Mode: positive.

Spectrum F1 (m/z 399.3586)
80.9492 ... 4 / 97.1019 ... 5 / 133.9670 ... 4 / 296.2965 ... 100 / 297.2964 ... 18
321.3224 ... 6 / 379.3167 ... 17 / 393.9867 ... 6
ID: Likely pendecamaine, CCCCCCCCCCCCCCCC(=O)NCCC[N+](C)(C)CC(=O)[O-] or a close isomer (C23H46N2O3, [M+H]+). Retention 417 s.
Ranked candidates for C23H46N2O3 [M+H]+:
pendecamaine, CCCCCCCCCCCCCCCC(=O)NCCC[N+](C)(C)CC(=O)[O-]: 0.79
something else: 0.21

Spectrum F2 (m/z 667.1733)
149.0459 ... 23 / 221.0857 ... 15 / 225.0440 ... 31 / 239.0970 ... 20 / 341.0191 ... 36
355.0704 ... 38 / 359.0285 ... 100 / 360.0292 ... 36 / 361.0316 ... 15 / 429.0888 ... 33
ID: Likely siloxane background ion. Retention 597 s.

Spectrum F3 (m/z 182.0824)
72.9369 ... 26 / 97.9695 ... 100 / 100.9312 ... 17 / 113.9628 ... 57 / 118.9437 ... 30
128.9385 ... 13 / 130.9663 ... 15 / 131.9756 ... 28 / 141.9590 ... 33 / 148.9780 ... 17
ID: Likely inorganic or metal-containing ion. Retention 831 s.

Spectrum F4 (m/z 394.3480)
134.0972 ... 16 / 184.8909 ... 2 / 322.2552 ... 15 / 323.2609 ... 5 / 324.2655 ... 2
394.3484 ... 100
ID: [M+H]+ of C28H43N; best candidate, uncertain: DODPA, CC(C)(C)CC(C)(C)c1ccc(Nc2ccc(C(C)(C)CC(C)(C)C)cc2)cc1. Class: Benzene and substituted derivatives. Retention 622 s.
Ranked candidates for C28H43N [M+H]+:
DODPA, CC(C)(C)CC(C)(C)c1ccc(Nc2ccc(C(C)(C)CC(C)(C)C)cc2)cc1: 0.69
something else: 0.31

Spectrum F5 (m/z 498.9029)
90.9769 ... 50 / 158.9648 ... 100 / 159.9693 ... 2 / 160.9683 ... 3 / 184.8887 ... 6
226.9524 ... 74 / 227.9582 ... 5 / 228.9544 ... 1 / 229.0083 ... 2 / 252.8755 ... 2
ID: Probably not a sample metabolite as such: salt cluster ion, C7H3O10F6Na6+. Retention 786 s.

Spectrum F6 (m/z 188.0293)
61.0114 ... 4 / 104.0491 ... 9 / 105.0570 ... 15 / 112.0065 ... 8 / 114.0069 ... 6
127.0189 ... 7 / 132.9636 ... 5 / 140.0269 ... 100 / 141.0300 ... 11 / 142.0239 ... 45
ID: Tentative composition C8H9ClNO2+. The selected precursor is its M+2 isotope peak. Retention 275 s.

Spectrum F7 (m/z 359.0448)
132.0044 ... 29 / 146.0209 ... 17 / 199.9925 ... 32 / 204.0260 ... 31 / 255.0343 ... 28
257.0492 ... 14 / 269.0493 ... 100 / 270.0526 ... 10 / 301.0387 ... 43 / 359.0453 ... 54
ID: Tentative composition C10H8N8NaO6+. This ion alone may not settle the call. Retention 13 s.

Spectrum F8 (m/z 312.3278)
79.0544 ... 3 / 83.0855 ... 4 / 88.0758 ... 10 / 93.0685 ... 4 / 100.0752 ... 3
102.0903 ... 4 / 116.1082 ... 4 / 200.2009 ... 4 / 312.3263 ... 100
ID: Assigned ions: 200.2009 C12H26NO+, 116.1082 C6H14NO+, 88.0758 C4H10NO+, 83.0855 C6H11+. Ion C20H42NO+, likely [M+H]+ of C20H41NO; structure open. Retention 584 s.
Ranked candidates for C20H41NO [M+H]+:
Icosanamide, CCCCCCCCCCCCCCCCCCCC(N)=O: 0.24
N-octyldodecanamide, CCCCCCCCCCCC(=O)NCCCCCCCC: 0.09
something else: 0.67

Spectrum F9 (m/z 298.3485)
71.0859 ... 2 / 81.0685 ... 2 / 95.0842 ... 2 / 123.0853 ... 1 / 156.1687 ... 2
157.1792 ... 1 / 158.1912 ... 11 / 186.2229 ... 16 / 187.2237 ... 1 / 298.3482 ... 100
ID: Composition C20H44N+; not identified further. Class: Organonitrogen compounds. This scan alone may not settle the call. Retention 435 s.

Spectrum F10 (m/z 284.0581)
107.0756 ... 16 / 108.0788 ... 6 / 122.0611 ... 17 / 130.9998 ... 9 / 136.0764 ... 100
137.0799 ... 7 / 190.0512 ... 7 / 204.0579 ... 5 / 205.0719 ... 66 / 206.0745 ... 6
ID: [M+H]+ of C10H12F3NO3S; best candidate, uncertain: Cc1c(OCC(F)(F)F)ccnc1CS(C)(=O)=O. Class: Pyridines and derivatives. Retention 223 s.
Ranked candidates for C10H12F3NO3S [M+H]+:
Cc1c(OCC(F)(F)F)ccnc1CS(C)(=O)=O: 0.55
Cc1c(OCC(F)(F)F)ccnc1CS(=O)CO: 0.08
something else: 0.37

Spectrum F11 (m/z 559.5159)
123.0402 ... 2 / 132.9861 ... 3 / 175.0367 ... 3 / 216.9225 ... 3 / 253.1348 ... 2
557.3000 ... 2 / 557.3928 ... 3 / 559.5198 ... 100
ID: Composition C34H68N2NaO2+; not identified further. This ion alone may not settle the call. Retention 712 s.

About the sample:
Source: Homo sapiens
Instrument: maXis
Extract: ethanol-water (9:1)
Clinical group: HIV infection
Method: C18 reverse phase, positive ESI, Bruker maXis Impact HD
Material: blood plasma
Title: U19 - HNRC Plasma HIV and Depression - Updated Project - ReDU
